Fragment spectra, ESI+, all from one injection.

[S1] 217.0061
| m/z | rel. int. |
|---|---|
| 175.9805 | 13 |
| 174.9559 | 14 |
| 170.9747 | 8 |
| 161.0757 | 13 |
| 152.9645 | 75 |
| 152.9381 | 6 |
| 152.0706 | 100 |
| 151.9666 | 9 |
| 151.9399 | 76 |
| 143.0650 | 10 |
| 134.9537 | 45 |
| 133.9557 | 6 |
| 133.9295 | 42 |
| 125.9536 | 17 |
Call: Likely inorganic or metal-containing ion. It comes off at 735 s.

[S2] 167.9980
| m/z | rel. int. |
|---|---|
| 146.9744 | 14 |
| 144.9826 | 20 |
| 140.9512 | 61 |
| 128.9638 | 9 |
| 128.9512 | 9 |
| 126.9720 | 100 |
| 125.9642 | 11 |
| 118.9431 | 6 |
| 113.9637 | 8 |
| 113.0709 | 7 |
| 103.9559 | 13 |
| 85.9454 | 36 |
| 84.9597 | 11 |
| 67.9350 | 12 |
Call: Likely inorganic or metal-containing ion. It comes off at 737 s.

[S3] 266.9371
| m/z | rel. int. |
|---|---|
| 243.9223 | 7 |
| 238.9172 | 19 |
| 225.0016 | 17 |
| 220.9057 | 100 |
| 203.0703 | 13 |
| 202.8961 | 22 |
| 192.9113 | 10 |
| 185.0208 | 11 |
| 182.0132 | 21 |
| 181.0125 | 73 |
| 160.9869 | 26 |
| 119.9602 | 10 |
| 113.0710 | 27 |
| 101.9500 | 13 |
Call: Likely inorganic or metal-containing ion. This scan alone may not settle the call. It comes off at 739 s.

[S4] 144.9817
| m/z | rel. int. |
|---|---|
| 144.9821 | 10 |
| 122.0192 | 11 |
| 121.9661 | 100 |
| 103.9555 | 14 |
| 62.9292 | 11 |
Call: Likely inorganic or metal-containing ion. It comes off at 735 s.

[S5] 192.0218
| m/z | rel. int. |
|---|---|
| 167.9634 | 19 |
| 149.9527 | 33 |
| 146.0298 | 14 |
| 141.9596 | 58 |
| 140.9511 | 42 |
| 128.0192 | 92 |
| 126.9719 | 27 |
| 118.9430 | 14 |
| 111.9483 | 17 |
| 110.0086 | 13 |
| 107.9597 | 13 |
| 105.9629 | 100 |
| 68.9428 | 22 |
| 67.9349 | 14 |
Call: Likely inorganic or metal-containing ion. It comes off at 734 s.

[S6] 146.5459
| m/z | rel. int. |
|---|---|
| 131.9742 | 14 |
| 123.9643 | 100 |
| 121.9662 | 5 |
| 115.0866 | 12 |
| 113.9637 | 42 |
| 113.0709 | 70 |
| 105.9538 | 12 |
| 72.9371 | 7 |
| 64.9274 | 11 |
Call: Likely inorganic or metal-containing ion. It comes off at 736 s.

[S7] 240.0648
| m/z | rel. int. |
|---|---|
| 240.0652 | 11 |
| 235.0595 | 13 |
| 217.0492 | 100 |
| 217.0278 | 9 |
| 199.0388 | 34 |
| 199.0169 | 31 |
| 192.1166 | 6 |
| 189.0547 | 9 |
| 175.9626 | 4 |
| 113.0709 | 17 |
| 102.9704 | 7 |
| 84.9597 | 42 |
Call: Reads as calcium adduct ion (CaC8H14N3O3+). It comes off at 739 s.

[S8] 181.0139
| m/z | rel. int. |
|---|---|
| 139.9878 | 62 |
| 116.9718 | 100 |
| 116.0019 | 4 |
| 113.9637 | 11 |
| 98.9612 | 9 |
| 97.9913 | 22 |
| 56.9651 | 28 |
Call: Likely inorganic or metal-containing ion. It comes off at 736 s.

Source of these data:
Source: Ursus arctos
Mass spectrometer: Q Exactive
Study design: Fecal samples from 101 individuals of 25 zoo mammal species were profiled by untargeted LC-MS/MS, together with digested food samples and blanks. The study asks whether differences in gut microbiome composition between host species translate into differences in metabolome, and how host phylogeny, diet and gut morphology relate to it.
This injection: extract: 50% methanol; material: feces; method: LC-MS/MS, Q Exactive, DDA
Data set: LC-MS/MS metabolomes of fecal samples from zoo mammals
Tags: Feces
Accession: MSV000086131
